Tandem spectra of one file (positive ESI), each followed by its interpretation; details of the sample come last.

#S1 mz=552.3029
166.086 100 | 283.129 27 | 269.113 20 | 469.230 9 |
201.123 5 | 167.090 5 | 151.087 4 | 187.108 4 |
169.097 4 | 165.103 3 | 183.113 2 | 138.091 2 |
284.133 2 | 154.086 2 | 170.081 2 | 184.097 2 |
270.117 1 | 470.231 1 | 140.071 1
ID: Small ions: 166.086 C9H12NO2+. Elutes at 222 s.

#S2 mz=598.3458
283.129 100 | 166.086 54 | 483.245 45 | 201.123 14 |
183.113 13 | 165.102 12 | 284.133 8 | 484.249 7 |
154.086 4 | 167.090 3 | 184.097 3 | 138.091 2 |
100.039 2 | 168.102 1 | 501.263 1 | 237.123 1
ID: Ranked ion formulas (unconfirmed): C28H48N5O9+ (score 0.24, explains 93%). Small ions: 166.086 C9H12NO2+, 165.102 C9H13N2O+. Elutes at 228 s.

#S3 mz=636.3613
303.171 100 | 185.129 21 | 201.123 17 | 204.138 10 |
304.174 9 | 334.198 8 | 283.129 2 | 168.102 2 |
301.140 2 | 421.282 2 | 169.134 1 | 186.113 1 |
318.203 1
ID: Not annotated. Elutes at 229 s.

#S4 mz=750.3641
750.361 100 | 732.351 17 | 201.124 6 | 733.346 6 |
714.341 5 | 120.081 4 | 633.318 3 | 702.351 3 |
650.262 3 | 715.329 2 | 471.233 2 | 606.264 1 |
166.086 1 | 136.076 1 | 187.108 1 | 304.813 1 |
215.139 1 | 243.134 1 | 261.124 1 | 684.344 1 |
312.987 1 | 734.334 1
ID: Small ions: 136.076 C8H10NO+, 120.081 C8H10N+. Often a marker: 120.081 (phenylalanine immonium); isomers are possible. Elutes at 230 s.

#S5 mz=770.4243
770.424 100 [C44H61NNaO9+ (precursor)] | 752.414 37 [C44H59NNaO8+] | 552.297 8 [C32H42NO7+] | 753.416 7 |
634.303 6 [C36H44NO9+] | 652.313 4 | 452.197 4 [C28H29NaO4+•] | 735.388 2 |
453.204 2 [C28H30NaO4+] | 734.404 2 | 454.151 1 | 553.300 1 |
554.251 1 | 570.307 1 | 635.307 1 | 201.124 1 |
606.309 1 | 435.195 1 | 653.317 1 | 636.320 1 |
754.399 1 | 535.271 1
ID: Best ion formula, uncertain: C44H61NNaO9+. Elutes at 231 s.

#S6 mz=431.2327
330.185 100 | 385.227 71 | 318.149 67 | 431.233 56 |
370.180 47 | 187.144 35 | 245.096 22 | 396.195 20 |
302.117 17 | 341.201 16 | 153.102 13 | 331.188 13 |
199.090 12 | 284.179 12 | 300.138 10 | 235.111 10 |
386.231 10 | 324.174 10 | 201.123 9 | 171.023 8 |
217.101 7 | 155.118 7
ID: Ranked ion formulas (unconfirmed): C27H31N2O3+ (score 0.88, explains 85%); C19H35N4O5S+ (score 0.12, explains 97%). Top candidate: [M+H]+ of C27H30N2O3. Assuming C27H31N2O3+: fragments: 396.195 C27H26NO2+, 385.227 C26H29N2O+, 370.180 C25H24NO2+, 341.201 C24H25N2+, 330.185 C23H24NO+, 324.174 C24H22N+, 318.149 C21H20NO2+, 302.117 C20H16NO2+, 300.138 C21H18NO+, 245.096 C18H13O+, 235.111 C17H15O+, 217.101 C17H13+, 187.144 C9H19N2O2+, 155.118 C8H15N2O+, 153.102 C8H13N2O+. Neutral losses: H2O + NH3 to 396.195, CH2O2 to 385.227. Elutes at 232 s.

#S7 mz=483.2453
283.129 100 [C13H19N2O5+] | 165.102 33 [C9H13N2O+] | 183.113 20 [C9H15N2O2+] | 201.124 19 |
184.097 15 [C9H14NO3+] | 154.086 14 [C8H12NO2+] | 100.039 9 [C4H6NO2+] | 168.102 7 [C9H14NO2+] |
284.132 6 | 138.092 5 [C8H12NO+] | 317.059 4 | 166.087 4 [C9H12NO2+] |
483.246 4 [C22H35N4O8+ (precursor)] | 120.044 3 | 194.027 3 | 102.091 3 |
101.023 2 | 237.124 2 | 164.034 2 | 352.108 2 |
101.060 2 | 113.060 2
ID: Best ion formula, uncertain: C22H35N4O8+. Elutes at 232 s.

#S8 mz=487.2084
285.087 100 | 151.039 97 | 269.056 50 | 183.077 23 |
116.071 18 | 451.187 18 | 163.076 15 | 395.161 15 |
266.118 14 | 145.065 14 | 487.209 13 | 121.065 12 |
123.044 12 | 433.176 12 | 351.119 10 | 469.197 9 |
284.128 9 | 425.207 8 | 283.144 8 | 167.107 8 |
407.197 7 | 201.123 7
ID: Ranked ion formulas (unconfirmed): C25H31N2O8+ (score 0.46, explains 100%). Neutral losses: 2 H2O to 451.187, 3 H2O to 433.176. Small ions: 123.044 C7H7O2+, 121.065 C8H9O+, 116.071 C5H10NO2+. Elutes at 233 s.

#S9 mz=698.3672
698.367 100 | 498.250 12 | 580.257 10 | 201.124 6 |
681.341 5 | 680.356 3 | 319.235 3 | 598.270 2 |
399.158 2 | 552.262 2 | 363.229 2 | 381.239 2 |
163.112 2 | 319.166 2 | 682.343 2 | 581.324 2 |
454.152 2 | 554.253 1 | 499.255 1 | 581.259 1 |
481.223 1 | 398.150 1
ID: Ranked ion formulas (unconfirmed): C32H57N3NaO10S+ (score 0.10, explains 92%). Neutral losses: NH3 to 681.341, H2O to 680.356. Small ions: 163.112 C11H15O+. Elutes at 234 s.

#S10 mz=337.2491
177.128 100 [C12H17O+] | 337.249 68 [C19H33N2O3+ (precursor)] | 161.129 62 [C7H17N2O2+] | 295.238 55 [C17H31N2O2+] |
120.045 52 [C7H6NO+] | 135.117 28 [C10H15+] | 159.117 26 [C12H15+] | 133.101 24 [C10H13+] |
136.076 24 [C8H10NO+] | 149.133 18 [C11H17+] | 167.107 17 [C10H15O2+] | 102.092 13 [C5H12NO+] |
278.079 12 | 107.086 11 [C8H11+] | 121.101 11 [C9H13+] | 302.175 10 |
175.112 8 [C12H15O+] | 191.107 8 [C12H15O2+] | 123.081 8 [C8H11O+] | 246.149 8 |
194.118 7 [C11H16NO2+] | 296.241 7
ID: Best ion formula, uncertain: C19H33N2O3+. Elutes at 237 s.

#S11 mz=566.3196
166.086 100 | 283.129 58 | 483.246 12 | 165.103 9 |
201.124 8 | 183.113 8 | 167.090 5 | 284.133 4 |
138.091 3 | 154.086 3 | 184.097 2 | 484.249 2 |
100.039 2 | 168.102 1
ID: Ranked ion formulas (unconfirmed): C25H49N3O9P+ (score 0.10, explains 97%); C27H44N5O8+ (score 0.10, explains 97%). Small ions: 166.086 C9H12NO2+, 165.103 C9H13N2O+. Elutes at 237 s.

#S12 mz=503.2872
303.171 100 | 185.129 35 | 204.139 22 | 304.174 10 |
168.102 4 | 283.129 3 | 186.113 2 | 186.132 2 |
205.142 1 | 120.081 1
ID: Ranked ion formulas (unconfirmed): C26H39N4O6+ (score 0.12, explains 96%). Elutes at 239 s.

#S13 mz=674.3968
217.119 100 [C9H17N2O4+] | 305.186 88 [C17H25N2O3+] | 323.197 87 [C17H27N2O4+] | 173.129 58 [C8H17N2O2+] |
422.265 46 [C22H36N3O5+] | 201.123 45 | 219.134 36 [C9H19N2O4+] | 316.187 35 [C14H26N3O5+] |
341.207 28 [C17H29N2O5+] | 376.260 25 [C21H34N3O3+] | 240.160 25 [C13H22NO3+] | 394.271 21 [C21H36N3O4+] |
440.275 15 [C22H38N3O6+] | 417.235 15 [C18H33N4O7+] | 309.182 13 [C16H25N2O4+] | 222.149 10 [C13H20NO2+] |
404.255 9 [C22H34N3O4+] | 324.200 9 | 306.190 9 | 187.144 8 [C9H19N2O2+] |
258.170 7 [C13H24NO4+] | 423.269 7
ID: Ion C31H56N5O11+, likely [M+H]+ of C31H55N5O11; structure open. Elutes at 240 s.

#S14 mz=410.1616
410.161 100 [C18H29NNaO6S+ (precursor)] | 281.119 14 [C13H22NaO3S+] | 120.045 12 [C7H6NO+] | 221.154 10 [C14H21O2+] |
161.133 9 [C12H17+] | 322.145 8 [C15H25NNaO3S+] | 266.129 6 | 143.071 6 [C7H11O3+] |
203.143 5 [C14H19O+] | 239.164 5 [C14H23O3+] | 368.151 3 [C16H27NNaO5S+] | 392.159 3 |
351.124 3 [C16H24NaO5S+] | 175.148 2 [C13H19+] | 184.004 2 | 136.076 2 [C8H10NO+] |
267.133 2 | 374.233 2 | 231.136 2 [C13H20NaO2+] | 201.123 2 |
159.117 2 [C12H15+] | 213.124 1
ID: Ion C18H29NNaO6S+, likely [M+Na]+ of C18H29NO6S; structure open. Another ion of the same compound would help confirm this. Elutes at 241 s.

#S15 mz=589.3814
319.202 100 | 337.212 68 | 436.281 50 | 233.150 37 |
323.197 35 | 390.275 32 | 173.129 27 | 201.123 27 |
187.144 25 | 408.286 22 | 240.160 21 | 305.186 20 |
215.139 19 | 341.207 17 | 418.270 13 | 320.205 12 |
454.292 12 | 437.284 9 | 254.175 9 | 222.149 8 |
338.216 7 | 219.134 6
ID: Ranked ion formulas (unconfirmed): C28H53N4O9+ (score 0.34, explains 97%). Small ions: 173.129 C8H17N2O2+. Elutes at 241 s.

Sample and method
Organism: Streptomyces sp.
MS platform: Q Exactive
Preparation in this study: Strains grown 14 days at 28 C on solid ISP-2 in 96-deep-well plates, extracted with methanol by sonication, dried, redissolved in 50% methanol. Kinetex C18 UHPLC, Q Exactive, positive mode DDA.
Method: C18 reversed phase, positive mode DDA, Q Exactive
Medium: ISP-2 agar
Time: 14 days
Material: culture extract
Extract: methanol
Dataset: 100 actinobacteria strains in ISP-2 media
